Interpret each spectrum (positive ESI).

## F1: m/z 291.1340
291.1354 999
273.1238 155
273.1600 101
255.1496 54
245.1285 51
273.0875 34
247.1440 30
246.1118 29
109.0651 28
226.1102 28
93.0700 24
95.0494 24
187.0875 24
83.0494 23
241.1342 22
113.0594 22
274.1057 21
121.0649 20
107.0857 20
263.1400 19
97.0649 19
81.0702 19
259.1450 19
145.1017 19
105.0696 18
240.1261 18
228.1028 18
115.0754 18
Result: The ion is C15H19N2O4+. This scan alone may not settle the call. Elutes at 139 s.
Assigned peaks: m/z 291.1354 C15H19N2O4+ (precursor); m/z 273.1238 C15H17N2O3+ loss of H2O; m/z 263.1400 C14H19N2O3+ loss of CO; m/z 247.1440 C14H19N2O2+ loss of CO2; m/z 246.1118 C14H16NO3+ loss of CH3NO; m/z 245.1285 C14H17N2O2+ loss of CH2O2; m/z 228.1028 C14H14NO2+ loss of CH5NO2; m/z 226.1102 C14H14N2O+•; m/z 187.0875 C11H11N2O+; m/z 145.1017 C11H13+; m/z 121.0649 C8H9O+; m/z 115.0754 C6H11O2+; m/z 113.0594 C6H9O2+; m/z 109.0651 C7H9O+; m/z 107.0857 C8H11+; m/z 105.0696 C8H9+; m/z 97.0649 C6H9O+; m/z 95.0494 C6H7O+; m/z 93.0700 C7H9+; m/z 83.0494 C5H7O+; m/z 81.0702 C6H9+

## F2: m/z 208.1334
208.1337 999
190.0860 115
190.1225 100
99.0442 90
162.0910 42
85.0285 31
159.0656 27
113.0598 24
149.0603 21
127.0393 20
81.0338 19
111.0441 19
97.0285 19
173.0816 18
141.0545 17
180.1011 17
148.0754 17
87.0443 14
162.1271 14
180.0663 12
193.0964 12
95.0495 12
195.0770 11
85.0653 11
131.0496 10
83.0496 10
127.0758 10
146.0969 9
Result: The ion is C12H18NO2+. Elutes at 81 s.
Assigned peaks: m/z 208.1337 C12H18NO2+ (precursor); m/z 190.1225 C12H16NO+ loss of H2O; m/z 162.1271 C11H16N+ loss of CH2O2; m/z 162.0910 C10H12NO+ loss of C2H6O; m/z 149.0603 C9H9O2+ loss of C3H9N; m/z 148.0754 C9H10NO+ loss of C3H8O; m/z 146.0969 C10H12N+ loss of C2H6O2; m/z 131.0496 C9H7O+ loss of C3H11NO; m/z 127.0758 C7H11O2+ loss of C5H7N; m/z 113.0598 C6H9O2+ loss of C6H9N; m/z 111.0441 C6H7O2+ loss of C6H11N; m/z 99.0442 C5H7O2+; m/z 97.0285 C5H5O2+; m/z 95.0495 C6H7O+; m/z 87.0443 C4H7O2+; m/z 85.0653 C5H9O+; m/z 85.0285 C4H5O2+; m/z 83.0496 C5H7O+; m/z 81.0338 C5H5O+

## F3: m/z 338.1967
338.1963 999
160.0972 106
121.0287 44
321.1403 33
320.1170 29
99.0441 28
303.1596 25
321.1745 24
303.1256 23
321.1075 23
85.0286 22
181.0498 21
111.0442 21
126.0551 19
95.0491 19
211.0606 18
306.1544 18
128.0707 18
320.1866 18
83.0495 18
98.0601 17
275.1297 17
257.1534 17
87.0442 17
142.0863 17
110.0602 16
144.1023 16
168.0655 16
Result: Tentative composition C18H28NO5+. Elutes at 50 s.
Assigned peaks: m/z 338.1963 C18H28NO5+ (precursor); m/z 320.1866 C18H26NO4+ loss of H2O; m/z 303.1596 C18H23O4+ loss of H2O + NH3; m/z 257.1534 C17H21O2+ loss of CH7NO3; m/z 211.0606 C10H11O5+; m/z 181.0498 C9H9O4+; m/z 168.0655 C8H10NO3+; m/z 160.0972 C7H14NO3+; m/z 121.0287 C7H5O2+; m/z 111.0442 C6H7O2+; m/z 99.0441 C5H7O2+; m/z 95.0491 C6H7O+; m/z 87.0442 C4H7O2+; m/z 85.0286 C4H5O2+; m/z 83.0495 C5H7O+

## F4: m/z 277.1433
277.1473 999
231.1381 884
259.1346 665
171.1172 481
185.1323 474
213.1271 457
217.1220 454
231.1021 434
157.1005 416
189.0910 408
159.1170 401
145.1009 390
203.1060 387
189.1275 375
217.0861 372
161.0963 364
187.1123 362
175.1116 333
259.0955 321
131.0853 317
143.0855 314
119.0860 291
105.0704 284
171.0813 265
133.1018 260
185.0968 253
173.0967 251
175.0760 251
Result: Precursor loses CH2O2 to 231.1381, C2H6O to 231.1021, C2H4O2 to 217.1220, CH2O2 + H2O to 213.1271. Small ions: 171.1172 C13H15+, 159.1170 C12H15+, 145.1009 C11H13+, 143.0855 C11H11+, 133.1018 C10H13+, 131.0853 C10H11+, 119.0860 C9H11+, 105.0704 C8H9+. Elutes at 21 s.

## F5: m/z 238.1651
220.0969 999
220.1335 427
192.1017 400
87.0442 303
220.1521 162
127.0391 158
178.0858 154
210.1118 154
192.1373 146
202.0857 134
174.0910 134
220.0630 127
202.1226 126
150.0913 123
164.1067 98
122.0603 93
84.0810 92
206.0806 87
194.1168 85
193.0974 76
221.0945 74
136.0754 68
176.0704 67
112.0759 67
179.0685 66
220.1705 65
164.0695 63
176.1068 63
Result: Unknown. Elutes at 159 s.

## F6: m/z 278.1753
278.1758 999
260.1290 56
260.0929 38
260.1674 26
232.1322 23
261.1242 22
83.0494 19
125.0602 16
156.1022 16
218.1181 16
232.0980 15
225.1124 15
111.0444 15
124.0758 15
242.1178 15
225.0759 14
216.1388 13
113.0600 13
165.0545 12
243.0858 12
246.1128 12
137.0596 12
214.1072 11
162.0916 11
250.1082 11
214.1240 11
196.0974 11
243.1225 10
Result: Tentative composition C16H24NO3+. Elutes at 90 s.

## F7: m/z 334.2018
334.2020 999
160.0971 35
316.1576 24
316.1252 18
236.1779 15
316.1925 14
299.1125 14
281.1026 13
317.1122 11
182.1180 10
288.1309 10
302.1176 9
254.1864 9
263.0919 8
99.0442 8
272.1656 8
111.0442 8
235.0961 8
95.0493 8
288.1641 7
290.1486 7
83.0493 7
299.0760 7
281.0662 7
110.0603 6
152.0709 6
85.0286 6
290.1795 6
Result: Tentative composition C19H28NO4+. This scan alone may not settle the call. Elutes at 44 s.

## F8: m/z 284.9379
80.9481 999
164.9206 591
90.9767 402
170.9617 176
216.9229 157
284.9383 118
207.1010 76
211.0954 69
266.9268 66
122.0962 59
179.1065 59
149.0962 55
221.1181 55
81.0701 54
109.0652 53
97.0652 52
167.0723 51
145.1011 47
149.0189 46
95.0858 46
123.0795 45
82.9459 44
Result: Likely inorganic or metal-containing ion. Elutes at 36 s.

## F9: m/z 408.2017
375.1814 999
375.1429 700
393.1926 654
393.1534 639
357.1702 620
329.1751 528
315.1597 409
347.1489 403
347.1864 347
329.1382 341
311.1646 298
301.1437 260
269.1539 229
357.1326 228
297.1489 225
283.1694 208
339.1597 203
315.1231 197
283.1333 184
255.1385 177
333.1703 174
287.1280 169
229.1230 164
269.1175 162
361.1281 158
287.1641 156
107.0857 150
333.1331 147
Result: Likely metal adduct ion. Elutes at 398 s.

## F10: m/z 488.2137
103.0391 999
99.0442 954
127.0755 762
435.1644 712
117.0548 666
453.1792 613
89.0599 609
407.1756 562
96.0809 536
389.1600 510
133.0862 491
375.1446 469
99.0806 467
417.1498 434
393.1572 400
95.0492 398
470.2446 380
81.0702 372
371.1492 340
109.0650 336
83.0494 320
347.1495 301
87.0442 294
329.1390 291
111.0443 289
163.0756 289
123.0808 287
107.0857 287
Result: Tentative composition C22H34NO11+. Another ion of the same compound would help confirm this. Elutes at 314 s.
Assigned peaks: m/z 435.1644 C22H27O9+ loss of 2 H2O + NH3; m/z 389.1600 C21H25O7+ loss of CH9NO4; m/z 375.1446 C20H23O7+; m/z 371.1492 C21H23O6+; m/z 347.1495 C19H23O6+; m/z 329.1390 C19H21O5+; m/z 163.0756 C10H11O2+; m/z 133.0862 C6H13O3+; m/z 127.0755 C7H11O2+; m/z 123.0808 C8H11O+; m/z 117.0548 C5H9O3+; m/z 111.0443 C6H7O2+; m/z 109.0650 C7H9O+; m/z 107.0857 C8H11+; m/z 103.0391 C4H7O3+; m/z 99.0806 C6H11O+; m/z 99.0442 C5H7O2+; m/z 96.0809 C6H10N+; m/z 95.0492 C6H7O+; m/z 89.0599 C4H9O2+; m/z 87.0442 C4H7O2+; m/z 83.0494 C5H7O+; m/z 81.0702 C6H9+

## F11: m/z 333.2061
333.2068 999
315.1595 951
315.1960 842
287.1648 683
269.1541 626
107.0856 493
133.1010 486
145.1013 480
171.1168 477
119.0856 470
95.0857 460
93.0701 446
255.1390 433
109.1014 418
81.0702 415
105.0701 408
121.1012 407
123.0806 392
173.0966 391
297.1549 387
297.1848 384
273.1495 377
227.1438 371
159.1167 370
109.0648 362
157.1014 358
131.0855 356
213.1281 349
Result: The ion is C20H29O4+. Elutes at 474 s.
Assigned peaks: m/z 333.2068 C20H29O4+ (precursor); m/z 315.1960 C20H27O3+ loss of H2O; m/z 297.1848 C20H25O2+ loss of 2 H2O; m/z 287.1648 C18H23O3+ loss of C2H6O; m/z 273.1495 C17H21O3+ loss of C3H8O; m/z 269.1541 C18H21O2+ loss of C2H8O2; m/z 255.1390 C17H19O2+ loss of C3H10O2; m/z 227.1438 C16H19O+; m/z 213.1281 C15H17O+; m/z 173.0966 C12H13O+; m/z 171.1168 C13H15+; m/z 159.1167 C12H15+; m/z 157.1014 C12H13+; m/z 145.1013 C11H13+; m/z 133.1010 C10H13+; m/z 131.0855 C10H11+; m/z 123.0806 C8H11O+; m/z 121.1012 C9H13+; m/z 119.0856 C9H11+; m/z 109.1014 C8H13+; m/z 109.0648 C7H9O+; m/z 107.0856 C8H11+; m/z 105.0701 C8H9+; m/z 95.0857 C7H11+; m/z 93.0701 C7H9+; m/z 81.0702 C6H9+

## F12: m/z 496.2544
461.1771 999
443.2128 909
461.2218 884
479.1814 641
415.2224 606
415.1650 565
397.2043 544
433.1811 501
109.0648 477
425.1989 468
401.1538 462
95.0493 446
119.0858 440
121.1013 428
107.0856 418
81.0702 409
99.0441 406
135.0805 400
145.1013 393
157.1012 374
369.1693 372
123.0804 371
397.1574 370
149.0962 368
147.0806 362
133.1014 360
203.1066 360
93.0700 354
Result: C25H38NO9+; most likely C25H34O9 as [M+NH4]+. No structure assigned. Elutes at 404 s.
Assigned peaks: m/z 369.1693 C22H25O5+; m/z 203.1066 C13H15O2+; m/z 157.1012 C12H13+; m/z 149.0962 C10H13O+; m/z 147.0806 C10H11O+; m/z 145.1013 C11H13+; m/z 135.0805 C9H11O+; m/z 133.1014 C10H13+; m/z 123.0804 C8H11O+; m/z 121.1013 C9H13+; m/z 119.0858 C9H11+; m/z 109.0648 C7H9O+; m/z 107.0856 C8H11+; m/z 99.0441 C5H7O2+; m/z 95.0493 C6H7O+; m/z 93.0700 C7H9+; m/z 81.0702 C6H9+

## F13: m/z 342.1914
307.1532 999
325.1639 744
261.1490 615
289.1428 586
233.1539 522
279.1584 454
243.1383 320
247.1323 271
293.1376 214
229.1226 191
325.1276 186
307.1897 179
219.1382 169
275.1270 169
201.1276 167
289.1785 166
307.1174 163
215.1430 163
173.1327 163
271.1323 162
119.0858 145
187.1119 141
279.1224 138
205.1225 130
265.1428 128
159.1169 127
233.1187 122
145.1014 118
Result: C17H28NO6+; most likely C17H24O6 as [M+NH4]+. No structure assigned. Elutes at 398 s.
Assigned peaks: m/z 325.1639 C17H25O6+ loss of NH3; m/z 293.1376 C16H21O5+ loss of CH7NO; m/z 289.1428 C17H21O4+ loss of 2 H2O + NH3; m/z 279.1584 C16H23O4+ loss of CH5NO2; m/z 279.1224 C15H19O5+ loss of C2H9NO; m/z 275.1270 C16H19O4+ loss of CH9NO2; m/z 271.1323 C17H19O3+ loss of H9NO3; m/z 265.1428 C15H21O4+ loss of C2H7NO2; m/z 261.1490 C16H21O3+ loss of CH7NO3; m/z 247.1323 C15H19O3+ loss of C2H9NO3; m/z 243.1383 C16H19O2+ loss of CH9NO4; m/z 233.1539 C15H21O2+; m/z 229.1226 C15H17O2+; m/z 219.1382 C14H19O2+; m/z 215.1430 C15H19O+; m/z 205.1225 C13H17O2+; m/z 201.1276 C14H17O+; m/z 187.1119 C13H15O+; m/z 173.1327 C13H17+; m/z 159.1169 C12H15+; m/z 145.1014 C11H13+; m/z 119.0858 C9H11+

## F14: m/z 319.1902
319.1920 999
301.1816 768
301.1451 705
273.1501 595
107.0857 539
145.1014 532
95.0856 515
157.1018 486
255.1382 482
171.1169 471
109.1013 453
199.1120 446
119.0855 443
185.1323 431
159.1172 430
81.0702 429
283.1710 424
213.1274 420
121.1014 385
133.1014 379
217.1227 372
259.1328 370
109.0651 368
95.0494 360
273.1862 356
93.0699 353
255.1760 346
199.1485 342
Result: The ion is C19H27O4+. Elutes at 473 s.
Assigned peaks: m/z 319.1920 C19H27O4+ (precursor); m/z 273.1862 C18H25O2+ loss of CH2O2; m/z 259.1328 C16H19O3+ loss of C3H8O; m/z 255.1382 C17H19O2+ loss of C2H8O2; m/z 217.1227 C14H17O2+; m/z 213.1274 C15H17O+; m/z 199.1485 C15H19+; m/z 199.1120 C14H15O+; m/z 185.1323 C14H17+; m/z 171.1169 C13H15+; m/z 159.1172 C12H15+; m/z 157.1018 C12H13+; m/z 145.1014 C11H13+; m/z 133.1014 C10H13+; m/z 121.1014 C9H13+; m/z 119.0855 C9H11+; m/z 109.1013 C8H13+; m/z 109.0651 C7H9O+; m/z 107.0857 C8H11+; m/z 95.0856 C7H11+; m/z 95.0494 C6H7O+; m/z 93.0699 C7H9+; m/z 81.0702 C6H9+

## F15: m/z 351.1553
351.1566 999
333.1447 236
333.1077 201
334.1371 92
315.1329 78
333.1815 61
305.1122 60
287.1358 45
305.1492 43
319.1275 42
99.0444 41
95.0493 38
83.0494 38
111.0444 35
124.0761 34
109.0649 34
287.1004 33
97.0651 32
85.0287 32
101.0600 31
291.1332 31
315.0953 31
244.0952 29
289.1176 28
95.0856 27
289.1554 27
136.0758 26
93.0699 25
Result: Precursor loses H2O to 333.1447, CH2O2 to 305.1492, C2H4O2 to 291.1332. Small ions: 136.0758 C8H10NO+, 124.0761 C7H10NO+, 111.0444 C6H7O2+, 109.0649 C7H9O+, 101.0600 C5H9O2+, 99.0444 C5H7O2+, 97.0651 C6H9O+, 95.0856 C7H11+, 95.0493 C6H7O+, 93.0699 C7H9+, 85.0287 C4H5O2+, 83.0494 C5H7O+. Elutes at 127 s.

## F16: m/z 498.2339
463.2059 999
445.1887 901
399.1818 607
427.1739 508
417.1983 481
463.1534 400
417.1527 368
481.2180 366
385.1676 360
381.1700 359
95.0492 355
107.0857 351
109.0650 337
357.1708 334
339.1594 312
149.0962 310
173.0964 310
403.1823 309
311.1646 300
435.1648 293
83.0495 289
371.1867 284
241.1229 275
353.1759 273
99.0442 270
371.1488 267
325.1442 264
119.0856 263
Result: The ion is C24H36NO10+. Elutes at 355 s.
Assigned peaks: m/z 435.1648 C22H27O9+ loss of C2H9NO; m/z 417.1983 C19H31NO9+•; m/z 399.1818 C23H27O6+ loss of CH9NO4; m/z 381.1700 C23H25O5+; m/z 371.1867 C22H27O5+; m/z 371.1488 C21H23O6+; m/z 357.1708 C21H25O5+; m/z 353.1759 C22H25O4+; m/z 339.1594 C21H23O4+; m/z 241.1229 C16H17O2+; m/z 173.0964 C12H13O+; m/z 149.0962 C10H13O+; m/z 119.0856 C9H11+; m/z 109.0650 C7H9O+; m/z 107.0857 C8H11+; m/z 99.0442 C5H7O2+; m/z 95.0492 C6H7O+; m/z 83.0495 C5H7O+

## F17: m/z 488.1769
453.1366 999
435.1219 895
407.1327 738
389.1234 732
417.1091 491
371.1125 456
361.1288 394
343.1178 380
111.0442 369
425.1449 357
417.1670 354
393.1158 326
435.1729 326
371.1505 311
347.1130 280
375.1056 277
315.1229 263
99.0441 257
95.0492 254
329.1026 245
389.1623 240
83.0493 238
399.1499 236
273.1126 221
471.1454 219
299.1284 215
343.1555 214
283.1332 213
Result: The ion is C21H30NO12+. Elutes at 208 s.
Assigned peaks: m/z 435.1729 C18H29NO11+•; m/z 425.1449 C20H25O10+ loss of CH5NO2; m/z 407.1327 C20H23O9+ loss of CH7NO3; m/z 399.1499 C15H27O12+ loss of C6H3N; m/z 389.1234 C20H21O8+ loss of CH9NO4; m/z 371.1125 C20H19O7+; m/z 361.1288 C19H21O7+; m/z 347.1130 C18H19O7+; m/z 343.1555 C20H23O5+; m/z 343.1178 C19H19O6+; m/z 329.1026 C18H17O6+; m/z 315.1229 C18H19O5+; m/z 299.1284 C18H19O4+; m/z 283.1332 C18H19O3+; m/z 273.1126 C16H17O4+; m/z 111.0442 C6H7O2+; m/z 99.0441 C5H7O2+; m/z 95.0492 C6H7O+; m/z 83.0493 C5H7O+

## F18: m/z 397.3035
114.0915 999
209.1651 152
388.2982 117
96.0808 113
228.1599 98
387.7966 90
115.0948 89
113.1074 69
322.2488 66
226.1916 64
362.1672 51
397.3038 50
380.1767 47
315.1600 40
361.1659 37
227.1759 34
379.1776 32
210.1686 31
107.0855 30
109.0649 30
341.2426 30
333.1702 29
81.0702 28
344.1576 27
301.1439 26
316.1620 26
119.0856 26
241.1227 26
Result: Small ions: 114.0915 C6H12NO+, 113.1074 C6H13N2+, 96.0808 C6H10N+. Elutes at 326 s.

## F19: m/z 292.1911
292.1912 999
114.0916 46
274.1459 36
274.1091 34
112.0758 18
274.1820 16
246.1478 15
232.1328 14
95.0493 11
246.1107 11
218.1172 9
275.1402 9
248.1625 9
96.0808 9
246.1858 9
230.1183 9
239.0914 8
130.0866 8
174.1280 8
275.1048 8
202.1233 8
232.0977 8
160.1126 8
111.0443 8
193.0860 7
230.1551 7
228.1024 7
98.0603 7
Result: Tentative composition C17H26NO3+. This scan alone may not settle the call. Elutes at 46 s.
Assigned peaks: m/z 292.1912 C17H26NO3+ (precursor); m/z 246.1858 C16H24NO+ loss of CH2O2; m/z 232.1328 C14H18NO2+ loss of C3H8O; m/z 230.1551 C15H20NO+ loss of C2H6O2; m/z 230.1183 C14H16NO2+ loss of C3H10O; m/z 218.1172 C13H16NO2+ loss of C4H10O; m/z 202.1233 C13H16NO+ loss of C4H10O2; m/z 193.0860 C11H13O3+ loss of C6H13N; m/z 174.1280 C12H16N+; m/z 160.1126 C11H14N+; m/z 130.0866 C6H12NO2+; m/z 114.0916 C6H12NO+; m/z 112.0758 C6H10NO+; m/z 111.0443 C6H7O2+; m/z 98.0603 C5H8NO+; m/z 96.0808 C6H10N+; m/z 95.0493 C6H7O+

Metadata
Source given for the study: environmental samples
MS platform: Q Exactive
Study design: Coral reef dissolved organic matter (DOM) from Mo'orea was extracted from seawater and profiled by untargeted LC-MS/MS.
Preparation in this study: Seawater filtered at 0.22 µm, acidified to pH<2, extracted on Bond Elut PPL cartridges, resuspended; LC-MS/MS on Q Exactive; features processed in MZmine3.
Material: seawater DOM (PPL extract)
Setting: coral reef, Mo'orea
Method: Q Exactive LC-MS/MS, PPL extract
Title: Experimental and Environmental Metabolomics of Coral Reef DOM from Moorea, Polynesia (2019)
